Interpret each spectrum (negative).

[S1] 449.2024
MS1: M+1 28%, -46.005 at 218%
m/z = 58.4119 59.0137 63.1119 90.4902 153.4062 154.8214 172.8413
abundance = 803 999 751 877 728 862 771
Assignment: Ion formula probably C20H33O11-. This ion alone may not settle the call. Much of the strong signal is not assigned to this ion. Observed at 19.2 min. Energy setting: 30.

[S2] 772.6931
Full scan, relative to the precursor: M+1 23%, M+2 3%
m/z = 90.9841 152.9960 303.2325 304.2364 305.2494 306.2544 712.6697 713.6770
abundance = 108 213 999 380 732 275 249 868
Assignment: Ion formula probably C46H92NO7-. The selected precursor is its M+2 isotope peak. Observed at 19.2 min. Energy setting: 30.

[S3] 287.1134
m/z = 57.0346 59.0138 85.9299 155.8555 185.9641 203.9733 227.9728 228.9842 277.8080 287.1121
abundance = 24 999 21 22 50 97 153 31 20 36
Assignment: Ion formula probably C13H19O7-. Estimated probability 0.56. The spectrum may be mixed. Observed at 19.2 min. Energy setting: 30.
Peaks:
  59.0138 = C2H3O2-
  287.1121 = C13H19O7- (precursor)

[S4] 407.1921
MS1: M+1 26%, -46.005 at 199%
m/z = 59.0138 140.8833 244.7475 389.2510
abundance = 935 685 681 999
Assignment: Ion formula probably C18H31O10-. This ion alone may not settle the call. Much of the strong signal is not assigned to this ion. Observed at 19.2 min. Energy setting: 30.

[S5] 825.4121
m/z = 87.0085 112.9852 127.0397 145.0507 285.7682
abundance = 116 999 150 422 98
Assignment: Formula: undetermined. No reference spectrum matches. The spectrum may be mixed. Observed at 19.2 min. Energy setting: 30.

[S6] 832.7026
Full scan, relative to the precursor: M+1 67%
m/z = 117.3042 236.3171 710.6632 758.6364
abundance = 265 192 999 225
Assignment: Ion formula probably C51H94NO7-. This scan alone may not settle the call. Observed at 19.2 min. Energy setting: 30.

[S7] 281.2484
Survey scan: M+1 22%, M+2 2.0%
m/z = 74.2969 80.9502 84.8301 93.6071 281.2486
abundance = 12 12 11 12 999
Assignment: Ion formula probably C18H33O2-. This scan alone may not settle the call. Observed at 19.2 min. Energy setting: 30.

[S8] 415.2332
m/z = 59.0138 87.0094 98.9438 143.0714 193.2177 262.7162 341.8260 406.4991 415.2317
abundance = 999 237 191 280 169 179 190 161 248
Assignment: Composition C21H35O8-; not identified further. This scan alone may not settle the call. Estimated probability 0.97. The spectrum may be mixed. Observed at 19.2 min. Energy setting: 30.
Peaks:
  59.0138 = C2H3O2-
  87.0094 = C3H3O3-
  143.0714 = C7H11O3-
  415.2317 = C21H35O8- (precursor)

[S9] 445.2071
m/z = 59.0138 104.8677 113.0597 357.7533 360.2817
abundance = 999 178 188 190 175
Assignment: Ion formula probably C21H33O10-. This ion alone may not settle the call. Estimated probability 0.78. The spectrum may be mixed. Observed at 19.2 min. Energy setting: 30.
Peaks:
  59.0138 = C2H3O2-

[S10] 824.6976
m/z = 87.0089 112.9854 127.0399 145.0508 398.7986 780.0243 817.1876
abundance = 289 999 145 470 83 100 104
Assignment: Formula: undetermined. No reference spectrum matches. The spectrum may be mixed. Observed at 19.2 min. Energy setting: 30.

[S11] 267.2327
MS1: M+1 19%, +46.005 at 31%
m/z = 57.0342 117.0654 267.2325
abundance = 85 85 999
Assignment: Ion formula probably C17H31O2-. This ion alone may not settle the call. Estimated probability 0.87. Observed at 19.2 min. Energy setting: 30.
Peaks:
  57.0342 = C3H5O-
  267.2325 = C17H31O2- (precursor)

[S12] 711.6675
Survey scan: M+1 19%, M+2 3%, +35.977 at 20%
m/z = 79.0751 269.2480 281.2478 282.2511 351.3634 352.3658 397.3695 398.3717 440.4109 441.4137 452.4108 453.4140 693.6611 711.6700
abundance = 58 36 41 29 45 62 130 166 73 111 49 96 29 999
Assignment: Composition C44H88NO5-; not identified further. The selected precursor is its M+1 isotope peak. Observed at 19.2 min. Energy setting: 30.

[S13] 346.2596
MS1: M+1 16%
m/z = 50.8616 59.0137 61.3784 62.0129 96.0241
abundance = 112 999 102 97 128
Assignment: Composition C18H36NO5-; not identified further. Estimated probability 0.96. Observed at 19.2 min. Energy setting: 30.
Peaks:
  59.0137 = C2H3O2-

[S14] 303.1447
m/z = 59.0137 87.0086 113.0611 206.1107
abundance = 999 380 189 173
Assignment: Ion formula probably C14H23O7-. Estimated probability 0.85. The spectrum may be mixed. Observed at 19.2 min. Energy setting: 30.
Peaks:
  59.0137 = C2H3O2-
  87.0086 = C3H3O3-
  113.0611 = C6H9O2-

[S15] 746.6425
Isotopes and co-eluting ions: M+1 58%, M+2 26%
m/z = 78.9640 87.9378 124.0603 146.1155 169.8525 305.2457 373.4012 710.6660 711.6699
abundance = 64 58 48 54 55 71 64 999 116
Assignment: Tentatively the lipid Cer 44:0;O4 (C44H89NO5, [M+Cl]-). This scan alone may not settle the call. Estimated probability 0.67. Observed at 19.2 min. Energy setting: 30.
Peaks:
  710.6660 = C44H88NO5- (loss of HCl)

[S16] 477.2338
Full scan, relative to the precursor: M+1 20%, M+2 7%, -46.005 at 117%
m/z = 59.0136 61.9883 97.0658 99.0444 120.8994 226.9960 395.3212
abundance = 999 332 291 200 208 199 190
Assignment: Ion formula probably C22H37O11-. This scan alone may not settle the call. Estimated probability 0.88. Observed at 19.3 min. Energy setting: 30.
Peaks:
  59.0136 = C2H3O2-
  97.0658 = C6H9O-
  99.0444 = C5H7O2-

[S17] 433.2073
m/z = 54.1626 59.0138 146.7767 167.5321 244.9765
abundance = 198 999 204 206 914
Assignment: Ion formula probably C20H33O10-. This scan alone may not settle the call. Much of the strong signal is not assigned to this ion. The spectrum may be mixed. Observed at 19.2 min. Energy setting: 30.

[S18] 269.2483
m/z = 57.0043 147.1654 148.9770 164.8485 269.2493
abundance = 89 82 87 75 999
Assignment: Ion formula probably C17H33O2-. Possibly formed in the source. The spectrum may be mixed. Observed at 19.2 min. Energy setting: 30.

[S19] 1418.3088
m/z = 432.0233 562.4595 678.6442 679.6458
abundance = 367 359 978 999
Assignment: Ion formula probably C88H173N2O10-. This ion alone may not settle the call. Much of the strong signal is not assigned to this ion. Observed at 19.2 min. Energy setting: 30.

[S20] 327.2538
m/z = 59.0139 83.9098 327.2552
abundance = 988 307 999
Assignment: Composition C19H35O4-; not identified further. This scan alone may not settle the call. Estimated probability 0.96. The spectrum may be mixed. Observed at 19.2 min. Energy setting: 30.
Peaks:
  59.0139 = C2H3O2-
  327.2552 = C19H35O4- (precursor)

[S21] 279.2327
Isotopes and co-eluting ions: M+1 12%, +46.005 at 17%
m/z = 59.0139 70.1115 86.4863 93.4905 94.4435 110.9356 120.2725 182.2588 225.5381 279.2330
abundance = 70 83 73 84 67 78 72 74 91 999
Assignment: Ion formula probably C18H31O2-. This ion alone may not settle the call. Observed at 19.2 min. Energy setting: 30.

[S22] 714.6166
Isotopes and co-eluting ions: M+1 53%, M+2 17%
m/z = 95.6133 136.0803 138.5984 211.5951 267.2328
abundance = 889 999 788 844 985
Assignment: Composition C43H85ClNO4-; not identified further. This ion alone may not settle the call. Much of the strong signal is not assigned to this ion. Observed at 19.2 min. Energy setting: 30.

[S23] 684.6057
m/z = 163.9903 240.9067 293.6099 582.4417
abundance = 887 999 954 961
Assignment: Ion formula probably C42H83ClNO3-. This ion alone may not settle the call. Much of the strong signal is not assigned to this ion. The spectrum may be mixed. Observed at 19.2 min. Energy setting: 30.

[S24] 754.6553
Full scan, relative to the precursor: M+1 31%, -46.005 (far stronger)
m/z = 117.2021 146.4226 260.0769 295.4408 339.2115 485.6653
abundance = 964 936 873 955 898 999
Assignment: Composition C45H88NO7-; not identified further. This ion alone may not settle the call. Much of the strong signal is not assigned to this ion. Observed at 19.2 min. Energy setting: 30.

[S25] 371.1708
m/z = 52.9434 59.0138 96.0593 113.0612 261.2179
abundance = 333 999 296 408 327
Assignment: Ion formula probably C18H27O8-. Estimated probability 0.84. The spectrum may be mixed. Observed at 19.2 min. Energy setting: 30.
Peaks:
  59.0138 = C2H3O2-
  113.0612 = C6H9O2-

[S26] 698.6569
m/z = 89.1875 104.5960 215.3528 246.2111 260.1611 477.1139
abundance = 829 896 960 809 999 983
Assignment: Ion formula probably C43H86NO5-. The selected precursor is its M+2 isotope peak. Observed at 19.2 min. Energy setting: 30.

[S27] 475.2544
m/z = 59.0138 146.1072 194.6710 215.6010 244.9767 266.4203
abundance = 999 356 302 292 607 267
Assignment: Ion formula probably C23H39O10-. This ion alone may not settle the call. Much of the strong signal is not assigned to this ion. The spectrum may be mixed. Observed at 19.2 min. Energy setting: 30.

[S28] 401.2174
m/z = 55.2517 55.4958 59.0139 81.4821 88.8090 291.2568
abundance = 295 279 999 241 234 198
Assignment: Composition C20H33O8-; not identified further. This scan alone may not settle the call. Much of the strong signal is not assigned to this ion. The spectrum may be mixed. Observed at 19.2 min. Energy setting: 30.

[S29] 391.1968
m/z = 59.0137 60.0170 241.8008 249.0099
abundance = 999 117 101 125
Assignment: Ion formula probably C18H31O9-. Estimated probability 0.76. The spectrum may be mixed. Observed at 19.2 min. Energy setting: 30.
Peaks:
  59.0137 = C2H3O2-

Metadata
Sample origin: Caenorhabditis elegans
Mass spectrometer: Thermo Orbitrap ID-X Tribrid
Preparation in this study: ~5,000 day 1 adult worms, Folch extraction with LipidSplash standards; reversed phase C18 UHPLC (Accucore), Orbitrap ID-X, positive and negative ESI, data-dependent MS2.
This injection: time: day 1 adult; genotype: wild type; material: whole worms (day 1 adults); method: negative mode lipidomics, C18; medium: NGM plates with OP50, 51 mM NaCl
Data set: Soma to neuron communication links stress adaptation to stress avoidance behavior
